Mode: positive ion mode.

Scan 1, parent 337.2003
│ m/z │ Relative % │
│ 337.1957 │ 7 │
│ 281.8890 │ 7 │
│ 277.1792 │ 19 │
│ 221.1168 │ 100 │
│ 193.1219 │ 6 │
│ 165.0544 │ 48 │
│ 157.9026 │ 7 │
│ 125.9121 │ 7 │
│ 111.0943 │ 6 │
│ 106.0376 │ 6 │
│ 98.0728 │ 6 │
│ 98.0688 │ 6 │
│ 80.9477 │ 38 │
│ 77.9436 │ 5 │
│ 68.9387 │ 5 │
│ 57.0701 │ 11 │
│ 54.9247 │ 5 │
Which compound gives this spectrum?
Precursor loses C2H4O2 to 277.1792. Small ions: 57.0701 C4H9+. No formula scored well. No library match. Eluted at 11.7 min.

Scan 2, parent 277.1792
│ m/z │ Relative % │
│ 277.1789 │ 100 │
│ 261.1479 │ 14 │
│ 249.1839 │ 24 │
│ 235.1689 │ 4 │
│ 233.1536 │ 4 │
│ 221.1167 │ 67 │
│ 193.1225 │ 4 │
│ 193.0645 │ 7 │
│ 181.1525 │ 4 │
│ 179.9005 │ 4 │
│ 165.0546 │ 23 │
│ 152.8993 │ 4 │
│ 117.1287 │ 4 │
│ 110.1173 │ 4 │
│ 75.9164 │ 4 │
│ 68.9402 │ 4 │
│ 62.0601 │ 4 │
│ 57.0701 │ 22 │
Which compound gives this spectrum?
C17H25O3+; most likely C17H24O3 as [M+H]+. No structure assigned. Eluted at 11.7 min.
Fragment ions: 57.0701 C4H9+ | 165.0546 C9H9O3+ (loss of C8H16) | 193.1225 C12H17O2+ (loss of C5H8O) | 221.1167 C13H17O3+ (loss of C4H8) | 233.1536 C15H21O2+ (loss of C2H4O) | 235.1689 C15H23O2+ (loss of C2H2O) | 249.1839 C16H25O2+ (loss of CO) | 261.1479 C16H21O3+ (loss of CH4) | 277.1789 C17H25O3+ (precursor)
Ranked candidates for C17H24O3 [M+H]+: 1-(3,5-ditert-butyl-4-hydroxyphenyl)propane-1,2-dione, CC(=O)C(=O)c1cc(C(C)(C)C)c(O)c(C(C)(C)C)c1 0.09 | CC(C)(C)C1=CC(=CC(=O)CO)C=C(C(C)(C)C)C1=O 0.03 | other 0.88

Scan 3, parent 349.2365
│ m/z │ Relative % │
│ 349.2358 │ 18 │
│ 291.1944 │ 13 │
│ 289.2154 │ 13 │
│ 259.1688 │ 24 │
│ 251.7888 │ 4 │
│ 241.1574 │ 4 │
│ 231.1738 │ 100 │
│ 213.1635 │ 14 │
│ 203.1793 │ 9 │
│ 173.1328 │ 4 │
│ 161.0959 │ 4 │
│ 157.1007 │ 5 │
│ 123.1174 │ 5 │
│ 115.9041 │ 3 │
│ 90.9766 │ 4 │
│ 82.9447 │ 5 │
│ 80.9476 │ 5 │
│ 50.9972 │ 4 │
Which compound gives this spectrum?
Best ion formula, uncertain: C21H33O4+. Eluted at 11.7 min.
Fragment ions: 123.1174 C9H15+ | 157.1007 C12H13+ (loss of C9H20O4) | 161.0959 C11H13O+ (loss of C10H20O3) | 173.1328 C13H17+ (loss of C8H16O4) | 203.1793 C15H23+ (loss of C6H10O4) | 213.1635 C16H21+ (loss of C5H12O4) | 231.1738 C16H23O+ (loss of C5H10O3) | 259.1688 C17H23O2+ (loss of C4H10O2) | 289.2154 C19H29O2+ (loss of C2H4O2) | 291.1944 C18H27O3+ (loss of C3H6O) | 349.2358 C21H33O4+ (precursor)

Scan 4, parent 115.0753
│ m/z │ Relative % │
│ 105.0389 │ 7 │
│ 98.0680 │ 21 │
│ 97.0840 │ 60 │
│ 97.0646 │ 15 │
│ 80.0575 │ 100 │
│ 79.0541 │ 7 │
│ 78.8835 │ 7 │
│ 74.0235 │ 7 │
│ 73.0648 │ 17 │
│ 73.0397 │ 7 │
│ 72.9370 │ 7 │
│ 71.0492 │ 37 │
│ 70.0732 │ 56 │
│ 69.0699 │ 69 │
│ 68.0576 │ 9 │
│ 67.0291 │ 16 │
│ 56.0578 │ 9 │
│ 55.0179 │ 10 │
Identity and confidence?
C6H11O2+; most likely C6H10O2 as [M+H]+. No structure assigned. Eluted at 11.7 min.

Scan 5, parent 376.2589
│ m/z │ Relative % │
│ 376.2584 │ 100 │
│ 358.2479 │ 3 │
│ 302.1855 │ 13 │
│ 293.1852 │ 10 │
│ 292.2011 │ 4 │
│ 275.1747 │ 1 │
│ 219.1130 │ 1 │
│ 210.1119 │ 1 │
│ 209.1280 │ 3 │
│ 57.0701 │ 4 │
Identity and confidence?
Likely CC(C)(C)C(=O)Nc1cc(NC(=O)C(C)(C)C)cc(NC(=O)C(C)(C)C)c1 (C21H33N3O3, [M+H]+). Eluted at 11.8 min.
Fragment ions: 57.0701 C4H9+ (piece *C(C)(C)C) | 209.1280 C11H17N2O2+ (loss of C10H17NO) | 210.1119 C11H16NO3+ (loss of C10H18N2) | 219.1130 C12H15N2O2+ (loss of C9H19NO) | 275.1747 C16H23N2O2+ (piece *c1cc(NC(=O)C(C)(C)C)cc(NC(=O)C(C)(C)C)c1) | 292.2011 C16H26N3O2+ (piece *Nc1cc(NC(=O)C(C)(C)C)cc(NC(=O)C(C)(C)C)c1) | 293.1852 C16H25N2O3+ (loss of C5H9N) | 302.1855 C17H24N3O2+ (loss of C4H10O) | 358.2479 C21H32N3O2+ (loss of H2O) | 376.2584 C21H34N3O3+ (precursor)
Ranked candidates for C21H33N3O3 [M+H]+: CC(C)(C)C(=O)Nc1cc(NC(=O)C(C)(C)C)cc(NC(=O)C(C)(C)C)c1 0.76 | other 0.24

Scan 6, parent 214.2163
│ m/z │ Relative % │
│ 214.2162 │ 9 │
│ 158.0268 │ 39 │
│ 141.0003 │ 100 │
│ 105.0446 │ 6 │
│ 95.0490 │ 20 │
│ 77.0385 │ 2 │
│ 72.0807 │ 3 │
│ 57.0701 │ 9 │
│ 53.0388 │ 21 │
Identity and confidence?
Best ion formula, uncertain: C13H28NO+. Much of the strong signal is not assigned to this ion. Eluted at 11.8 min.

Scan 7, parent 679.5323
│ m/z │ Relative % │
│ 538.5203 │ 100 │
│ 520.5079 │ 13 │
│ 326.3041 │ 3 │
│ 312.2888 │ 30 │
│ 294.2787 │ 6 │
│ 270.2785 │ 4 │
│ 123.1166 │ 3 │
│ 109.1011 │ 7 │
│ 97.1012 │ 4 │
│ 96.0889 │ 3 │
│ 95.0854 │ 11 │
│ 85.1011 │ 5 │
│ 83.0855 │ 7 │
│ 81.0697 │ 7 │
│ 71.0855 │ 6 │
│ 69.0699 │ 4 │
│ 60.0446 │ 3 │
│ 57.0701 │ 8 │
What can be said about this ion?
Small ions: 109.1011 C8H13+, 95.0854 C7H11+, 83.0855 C6H11+, 81.0697 C6H9+, 71.0855 C5H11+, 57.0701 C4H9+. Ranked ion formulas (unconfirmed): C43H72N2O2P+ 0.09. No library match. Eluted at 11.8 min.

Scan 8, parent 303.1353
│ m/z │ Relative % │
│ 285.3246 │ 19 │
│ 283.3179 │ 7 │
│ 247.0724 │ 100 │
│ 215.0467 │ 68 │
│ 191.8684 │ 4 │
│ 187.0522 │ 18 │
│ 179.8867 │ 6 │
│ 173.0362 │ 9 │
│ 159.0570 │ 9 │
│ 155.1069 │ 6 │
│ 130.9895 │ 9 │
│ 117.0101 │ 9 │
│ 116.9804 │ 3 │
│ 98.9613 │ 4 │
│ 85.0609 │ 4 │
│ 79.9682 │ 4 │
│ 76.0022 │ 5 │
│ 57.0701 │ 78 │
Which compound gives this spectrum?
Precursor loses C4H8 to 247.0724. Small ions: 155.1069 C9H15O2+, 57.0701 C4H9+. Ranked ion formulas (unconfirmed): C14H24O5P+ 0.34. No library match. Eluted at 11.8 min.

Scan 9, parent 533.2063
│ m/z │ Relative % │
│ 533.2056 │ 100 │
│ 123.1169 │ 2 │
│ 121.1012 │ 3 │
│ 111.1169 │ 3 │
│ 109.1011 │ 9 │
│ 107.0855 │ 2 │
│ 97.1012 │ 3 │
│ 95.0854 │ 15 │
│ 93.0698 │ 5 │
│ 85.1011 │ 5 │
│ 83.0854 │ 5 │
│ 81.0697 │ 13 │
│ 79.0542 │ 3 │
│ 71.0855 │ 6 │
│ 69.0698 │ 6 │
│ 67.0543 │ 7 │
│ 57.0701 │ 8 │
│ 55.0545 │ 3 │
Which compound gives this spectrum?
Best ion formula, uncertain: C29H35NaO6P+. This ion alone may not settle the call. Eluted at 11.8 min.
Fragment ions: 55.0545 C4H7+ | 57.0701 C4H9+ | 67.0543 C5H7+ | 69.0698 C5H9+ | 71.0855 C5H11+ | 79.0542 C6H7+ | 81.0697 C6H9+ | 83.0854 C6H11+ | 85.1011 C6H13+ | 93.0698 C7H9+ | 95.0854 C7H11+ | 97.1012 C7H13+ | 107.0855 C8H11+ | 109.1011 C8H13+ | 111.1169 C8H15+ | 121.1012 C9H13+ | 123.1169 C9H15+ | 533.2056 C29H35NaO6P+ (precursor)

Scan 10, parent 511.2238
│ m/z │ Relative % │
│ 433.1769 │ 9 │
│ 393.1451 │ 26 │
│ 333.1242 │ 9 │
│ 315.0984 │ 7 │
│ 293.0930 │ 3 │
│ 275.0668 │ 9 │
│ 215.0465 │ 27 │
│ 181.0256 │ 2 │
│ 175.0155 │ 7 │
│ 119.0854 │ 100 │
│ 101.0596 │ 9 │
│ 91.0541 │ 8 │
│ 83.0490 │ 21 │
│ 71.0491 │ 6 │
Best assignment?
Best ion formula, uncertain: C29H36O6P+. Eluted at 11.8 min.
Fragment ions: 71.0491 C4H7O+ | 83.0490 C5H7O+ | 91.0541 C7H7+ | 101.0596 C5H9O2+ | 119.0854 C9H11+ | 175.0155 C6H8O4P+ | 215.0465 C9H12O4P+ | 275.0668 C11H16O6P+ | 315.0984 C14H20O6P+ (loss of C15H16) | 333.1242 C18H22O4P+ (loss of C11H14O2) | 393.1451 C20H26O6P+ (loss of C9H10) | 433.1769 C23H30O6P+ (loss of C6H6)
Ranked candidates for C29H35O6P [M+H]+: CC(C)(c1ccccc1)c1ccc(OP2(=O)OCC(CO)(CO)CO2)c(C(C)(C)c2ccccc2)c1 (in silico) 0.10 | other 0.90

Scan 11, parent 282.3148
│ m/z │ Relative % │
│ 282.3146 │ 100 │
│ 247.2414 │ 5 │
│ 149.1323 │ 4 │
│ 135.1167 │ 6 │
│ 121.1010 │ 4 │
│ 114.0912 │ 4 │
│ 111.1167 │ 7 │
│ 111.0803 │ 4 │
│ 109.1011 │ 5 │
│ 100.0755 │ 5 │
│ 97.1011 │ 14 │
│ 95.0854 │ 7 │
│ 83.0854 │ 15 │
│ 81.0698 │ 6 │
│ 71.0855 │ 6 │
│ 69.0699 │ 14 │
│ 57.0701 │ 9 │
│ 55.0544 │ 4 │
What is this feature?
Small ions: 111.1167 C8H15+, 97.1011 C7H13+, 83.0854 C6H11+, 81.0698 C6H9+, 71.0855 C5H11+, 69.0699 C5H9+, 57.0701 C4H9+, 55.0544 C4H7+. Ranked ion formulas (unconfirmed): C19H40N+ 0.23. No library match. Eluted at 11.8 min.

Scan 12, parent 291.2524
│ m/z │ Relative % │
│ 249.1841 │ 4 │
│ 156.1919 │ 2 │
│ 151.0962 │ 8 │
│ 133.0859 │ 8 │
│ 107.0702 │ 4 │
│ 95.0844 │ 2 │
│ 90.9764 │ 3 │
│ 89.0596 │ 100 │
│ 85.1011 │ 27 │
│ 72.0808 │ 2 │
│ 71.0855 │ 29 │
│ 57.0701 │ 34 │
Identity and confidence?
[M+H]+ of C16H34O4; a weak lead is 2-[2-(2-decoxyethoxy)ethoxy]ethanol, CCCCCCCCCCOCCOCCOCCO or something close to it. Likely class: Organooxygen compounds. Eluted at 11.9 min.
Fragment ions: 57.0701 C4H9+ | 71.0855 C5H11+ | 85.1011 C6H13+ | 151.0962 C6H15O4+ (loss of C10H20)
Ranked candidates for C16H34O4 [M+H]+: 2-[2-(2-decoxyethoxy)ethoxy]ethanol, CCCCCCCCCCOCCOCCOCCO 0.53 | 2-[2-(2-decan-2-yloxyethoxy)ethoxy]ethanol, CCCCCCCCC(C)OCCOCCOCCO 0.04 | other 0.43

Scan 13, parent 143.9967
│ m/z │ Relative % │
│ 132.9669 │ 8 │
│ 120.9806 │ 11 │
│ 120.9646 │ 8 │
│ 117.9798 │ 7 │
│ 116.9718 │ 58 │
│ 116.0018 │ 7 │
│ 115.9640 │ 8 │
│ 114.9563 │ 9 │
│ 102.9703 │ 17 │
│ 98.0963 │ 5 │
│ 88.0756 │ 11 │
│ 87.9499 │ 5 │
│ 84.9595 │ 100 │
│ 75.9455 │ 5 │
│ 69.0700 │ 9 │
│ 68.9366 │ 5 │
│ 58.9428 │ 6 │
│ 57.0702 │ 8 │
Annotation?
Likely inorganic or metal-containing ion. Eluted at 11.9 min.

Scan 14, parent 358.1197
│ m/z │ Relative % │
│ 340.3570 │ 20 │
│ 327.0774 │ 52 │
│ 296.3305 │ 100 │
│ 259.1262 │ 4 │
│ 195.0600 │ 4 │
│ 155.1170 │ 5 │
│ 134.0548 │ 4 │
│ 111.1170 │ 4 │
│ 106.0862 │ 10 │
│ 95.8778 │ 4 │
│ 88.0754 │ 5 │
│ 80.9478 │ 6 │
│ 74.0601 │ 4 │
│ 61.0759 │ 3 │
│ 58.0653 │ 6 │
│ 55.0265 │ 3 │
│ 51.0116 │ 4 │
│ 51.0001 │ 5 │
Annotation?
Precursor loses CH5N to 327.0774. Small ions: 106.0862 C4H12NO2+, 88.0754 C4H10NO+, 58.0653 C3H8N+. No formula scored well. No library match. Eluted at 11.9 min.

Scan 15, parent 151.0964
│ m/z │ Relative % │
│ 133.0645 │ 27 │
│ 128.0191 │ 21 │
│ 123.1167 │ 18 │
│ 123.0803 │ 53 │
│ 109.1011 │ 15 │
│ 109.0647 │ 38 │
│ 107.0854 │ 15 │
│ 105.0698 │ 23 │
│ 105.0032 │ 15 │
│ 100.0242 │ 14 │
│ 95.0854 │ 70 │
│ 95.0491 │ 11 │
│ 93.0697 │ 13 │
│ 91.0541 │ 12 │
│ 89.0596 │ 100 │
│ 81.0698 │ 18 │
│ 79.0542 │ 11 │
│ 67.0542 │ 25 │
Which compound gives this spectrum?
Likely Triethylene glycol, OCCOCCOCCO (C6H14O4, [M+H]+). Eluted at 11.9 min.

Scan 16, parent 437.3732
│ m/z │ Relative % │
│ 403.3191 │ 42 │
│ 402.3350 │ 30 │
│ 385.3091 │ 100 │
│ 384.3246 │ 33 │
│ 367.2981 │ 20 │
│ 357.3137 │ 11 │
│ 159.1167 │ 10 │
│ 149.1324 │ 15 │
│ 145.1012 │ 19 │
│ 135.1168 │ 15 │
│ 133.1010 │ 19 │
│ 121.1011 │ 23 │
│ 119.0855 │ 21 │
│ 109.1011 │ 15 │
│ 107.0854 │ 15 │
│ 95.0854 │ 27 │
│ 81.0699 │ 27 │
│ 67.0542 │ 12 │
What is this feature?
Precursor loses H2O + NH3 to 402.3350. Small ions: 159.1167 C12H15+, 149.1324 C11H17+, 145.1012 C11H13+, 135.1168 C10H15+, 133.1010 C10H13+, 121.1011 C9H13+, 119.0855 C9H11+, 109.1011 C8H13+, 107.0854 C8H11+, 95.0854 C7H11+, 81.0699 C6H9+, 67.0542 C5H7+. Ranked ion formulas (unconfirmed): C26H49N2O3+ 0.38. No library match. Eluted at 11.9 min.

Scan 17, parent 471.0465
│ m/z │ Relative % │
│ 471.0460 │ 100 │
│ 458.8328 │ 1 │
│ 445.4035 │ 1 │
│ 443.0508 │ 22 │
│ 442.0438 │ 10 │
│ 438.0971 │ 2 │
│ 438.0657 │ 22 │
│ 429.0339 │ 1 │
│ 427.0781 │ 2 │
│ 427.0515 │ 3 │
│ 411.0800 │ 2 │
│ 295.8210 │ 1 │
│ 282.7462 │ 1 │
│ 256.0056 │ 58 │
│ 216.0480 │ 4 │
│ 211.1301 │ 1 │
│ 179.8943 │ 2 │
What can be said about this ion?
Precursor loses CO to 443.0508. Ranked ion formulas (unconfirmed): C25H15N2O4S2+ 0.09. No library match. Eluted at 11.9 min.

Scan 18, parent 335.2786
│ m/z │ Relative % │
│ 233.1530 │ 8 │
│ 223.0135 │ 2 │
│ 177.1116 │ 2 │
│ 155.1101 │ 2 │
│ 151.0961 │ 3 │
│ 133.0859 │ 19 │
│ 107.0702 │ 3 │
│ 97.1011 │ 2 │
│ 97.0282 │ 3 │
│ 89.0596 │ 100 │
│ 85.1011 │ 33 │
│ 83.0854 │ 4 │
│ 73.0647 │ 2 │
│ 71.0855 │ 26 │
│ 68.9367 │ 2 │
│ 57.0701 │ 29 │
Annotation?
[M+H]+ of C18H38O5; a weak lead is 2-[2-[2-(2-decoxyethoxy)ethoxy]ethoxy]ethanol, CCCCCCCCCCOCCOCCOCCOCCO or something close to it. Likely class: Organooxygen compounds. Eluted at 11.9 min.
Fragment ions: 57.0701 C4H9+ | 71.0855 C5H11+ | 83.0854 C6H11+ | 85.1011 C6H13+
Ranked candidates for C18H38O5 [M+H]+: 2-[2-[2-(2-decoxyethoxy)ethoxy]ethoxy]ethanol, CCCCCCCCCCOCCOCCOCCOCCO 0.69 | other 0.31

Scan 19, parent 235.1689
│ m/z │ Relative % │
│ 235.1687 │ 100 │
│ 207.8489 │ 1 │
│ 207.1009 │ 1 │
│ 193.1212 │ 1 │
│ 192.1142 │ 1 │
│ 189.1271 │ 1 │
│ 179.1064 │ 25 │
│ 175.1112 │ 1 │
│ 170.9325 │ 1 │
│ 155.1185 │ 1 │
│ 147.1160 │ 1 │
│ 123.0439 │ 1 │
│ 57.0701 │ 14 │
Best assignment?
Likely 3,5-Ditert-butyl-4-hydroxybenzaldehyde, CC(C)(C)c1cc(C=O)cc(C(C)(C)C)c1O (C15H22O2, [M+H]+). Eluted at 12.0 min.
Fragment ions: 57.0701 C4H9+ (piece *C(C)(C)C) | 123.0439 C7H7O2+ (loss of C8H16) | 179.1064 C11H15O2+ (piece *c1cc(C=O)cc(C(C)(C)C)c1O) | 235.1687 C15H23O2+ (precursor)
Ranked candidates for C15H22O2 [M+H]+: 3,5-Ditert-butyl-4-hydroxybenzaldehyde, CC(C)(C)c1cc(C=O)cc(C(C)(C)C)c1O 0.88 | 3,5-Di-tert-butylsalicylaldehyde, CC(C)(C)c1cc(C=O)c(O)c(C(C)(C)C)c1 0.06 | other 0.06

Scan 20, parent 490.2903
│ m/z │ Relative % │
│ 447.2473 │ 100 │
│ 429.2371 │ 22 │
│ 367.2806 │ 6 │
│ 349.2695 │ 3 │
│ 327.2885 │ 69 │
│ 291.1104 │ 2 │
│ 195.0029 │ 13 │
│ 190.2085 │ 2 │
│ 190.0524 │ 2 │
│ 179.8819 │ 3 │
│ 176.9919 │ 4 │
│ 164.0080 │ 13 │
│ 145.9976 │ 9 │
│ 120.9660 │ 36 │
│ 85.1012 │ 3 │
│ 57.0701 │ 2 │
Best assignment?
A weak lead: LPE 17:0, C22H46NO7P, [M+Na]+. Eluted at 12.0 min.
Fragment ions: 145.9976 C2H6NNaO3P+ | 164.0080 C2H8NNaO4P+ | 195.0029 C3H9NaO6P+ | 327.2885 C20H39O3+ (loss of C2H7NNaO4P) | 367.2806 C20H40NaO4+ (loss of C2H6NO3P) | 429.2371 C20H39NaO6P+ (loss of C2H7NO) | 447.2473 C20H41NaO7P+ (loss of C2H5N)

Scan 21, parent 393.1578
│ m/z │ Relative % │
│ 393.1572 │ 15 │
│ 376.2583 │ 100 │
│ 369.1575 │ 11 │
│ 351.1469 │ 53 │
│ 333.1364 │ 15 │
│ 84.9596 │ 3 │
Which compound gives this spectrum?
Precursor loses C2H2O to 351.1469, C2H4O2 to 333.1364. No formula scored well. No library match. Eluted at 12.0 min.

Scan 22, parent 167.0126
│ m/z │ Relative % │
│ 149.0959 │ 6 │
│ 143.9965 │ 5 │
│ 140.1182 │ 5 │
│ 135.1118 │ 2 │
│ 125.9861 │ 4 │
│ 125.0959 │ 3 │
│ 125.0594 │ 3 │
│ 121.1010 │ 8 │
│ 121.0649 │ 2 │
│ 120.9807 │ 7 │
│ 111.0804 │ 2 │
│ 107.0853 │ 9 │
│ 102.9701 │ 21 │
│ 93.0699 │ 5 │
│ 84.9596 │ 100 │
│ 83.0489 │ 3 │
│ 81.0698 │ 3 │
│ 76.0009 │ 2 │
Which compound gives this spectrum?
Probably not a sample metabolite as such: calcium adduct ion, CaC5H7N2O2+. Eluted at 12.0 min.

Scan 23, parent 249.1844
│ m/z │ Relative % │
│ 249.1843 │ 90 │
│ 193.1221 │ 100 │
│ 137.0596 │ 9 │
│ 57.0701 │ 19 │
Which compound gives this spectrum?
Likely 3',5'-Bis(tert-butyl)-4'-hydroxyacetophenone, CC(=O)c1cc(C(C)(C)C)c(O)c(C(C)(C)C)c1 (C16H24O2, [M+H]+). Eluted at 12.0 min.
Fragment ions: 57.0701 C4H9+ (piece *C(C)(C)C) | 137.0596 C8H9O2+ (loss of C8H16) | 193.1221 C12H17O2+ (piece *c1cc(C(C)=O)cc(C(C)(C)C)c1O) | 249.1843 C16H25O2+ (precursor)
Ranked candidates for C16H24O2 [M+H]+: 3',5'-Bis(tert-butyl)-4'-hydroxyacetophenone, CC(=O)c1cc(C(C)(C)C)c(O)c(C(C)(C)C)c1 0.76 | 1-(3,5-ditert-butyl-2-hydroxyphenyl)ethanone, CC(=O)c1cc(C(C)(C)C)cc(C(C)(C)C)c1O 0.03 | 7-tert-butyl-2,2,8-trimethyl-3,4-dihydrochromen-6-ol, Cc1c2c(cc(O)c1C(C)(C)C)CCC(C)(C)O2 0.03 | other 0.18

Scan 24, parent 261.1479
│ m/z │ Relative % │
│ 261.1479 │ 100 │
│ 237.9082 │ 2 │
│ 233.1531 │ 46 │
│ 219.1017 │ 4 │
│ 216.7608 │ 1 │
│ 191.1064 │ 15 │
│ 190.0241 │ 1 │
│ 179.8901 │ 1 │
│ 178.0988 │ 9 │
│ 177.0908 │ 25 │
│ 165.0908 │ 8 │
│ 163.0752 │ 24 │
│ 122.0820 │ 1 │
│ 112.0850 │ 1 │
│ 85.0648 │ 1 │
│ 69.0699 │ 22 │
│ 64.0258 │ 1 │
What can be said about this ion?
Best ion formula, uncertain: C16H21O3+. Eluted at 12.0 min.
Fragment ions: 69.0699 C5H9+ (loss of C11H12O3) | 163.0752 C10H11O2+ (loss of C6H10O) | 165.0908 C10H13O2+ (loss of C6H8O) | 177.0908 C11H13O2+ (loss of C5H8O) | 178.0988 C11H14O2+• | 191.1064 C12H15O2+ (loss of C4H6O) | 219.1017 C13H15O3+ (loss of C3H6) | 233.1531 C15H21O2+ (loss of CO) | 261.1479 C16H21O3+ (precursor)

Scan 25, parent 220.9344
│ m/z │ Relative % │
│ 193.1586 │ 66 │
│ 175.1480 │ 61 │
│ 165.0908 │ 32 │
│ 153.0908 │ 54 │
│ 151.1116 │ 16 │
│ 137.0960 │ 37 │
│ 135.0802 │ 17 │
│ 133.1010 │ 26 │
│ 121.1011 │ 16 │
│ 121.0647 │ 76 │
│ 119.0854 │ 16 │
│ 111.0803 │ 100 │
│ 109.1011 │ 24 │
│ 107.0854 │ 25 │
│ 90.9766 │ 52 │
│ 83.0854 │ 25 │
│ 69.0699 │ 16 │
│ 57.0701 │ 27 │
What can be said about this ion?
No formula scored well. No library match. Eluted at 12.1 min.

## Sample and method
Sample origin: Bacteroides thetaiotaomicron
Sample metadata: method: positive mode, data-dependent MS2; treatment: alkyne palmitic acid; strain: VPI-5482; genotype: wild type
Dataset: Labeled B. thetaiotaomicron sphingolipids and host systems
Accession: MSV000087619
